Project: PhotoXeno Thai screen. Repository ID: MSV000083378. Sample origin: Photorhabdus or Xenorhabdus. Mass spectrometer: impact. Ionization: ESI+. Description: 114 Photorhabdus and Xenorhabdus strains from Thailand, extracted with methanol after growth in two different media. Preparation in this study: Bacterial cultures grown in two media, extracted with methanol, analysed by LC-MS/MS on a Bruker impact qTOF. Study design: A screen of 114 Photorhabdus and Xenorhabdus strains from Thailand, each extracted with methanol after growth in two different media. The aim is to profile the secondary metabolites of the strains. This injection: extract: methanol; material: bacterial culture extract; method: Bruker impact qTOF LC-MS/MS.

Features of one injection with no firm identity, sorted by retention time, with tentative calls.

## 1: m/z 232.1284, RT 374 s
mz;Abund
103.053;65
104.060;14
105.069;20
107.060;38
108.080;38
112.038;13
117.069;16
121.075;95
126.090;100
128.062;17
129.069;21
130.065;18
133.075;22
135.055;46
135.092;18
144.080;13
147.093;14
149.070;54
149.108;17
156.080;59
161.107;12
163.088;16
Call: Formula candidates: C9H18N3O4+ 0.12.

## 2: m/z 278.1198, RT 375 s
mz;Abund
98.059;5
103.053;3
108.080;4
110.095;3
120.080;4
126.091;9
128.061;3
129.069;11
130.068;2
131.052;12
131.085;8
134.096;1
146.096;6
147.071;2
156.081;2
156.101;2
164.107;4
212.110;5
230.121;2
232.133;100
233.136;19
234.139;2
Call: Formula candidates: C15H20NO2S+ 0.49.

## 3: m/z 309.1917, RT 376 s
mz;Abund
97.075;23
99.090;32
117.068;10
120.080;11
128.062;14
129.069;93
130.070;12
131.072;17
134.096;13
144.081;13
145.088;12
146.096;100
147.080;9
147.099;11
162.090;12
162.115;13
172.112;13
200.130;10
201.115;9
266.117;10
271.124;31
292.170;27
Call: Formula candidates: C20H25N2O+ 0.64. Under C20H25N2O+: fragments: 292.170 C20H22NO+, 172.112 C12H14N+, 162.090 C10H12NO+, 147.080 C10H11O+, 146.096 C10H12N+, 134.096 C9H12N+, 120.080 C8H10N+, 117.068 C9H9+, 99.090 C5H11N2+, 97.075 C5H9N2+.
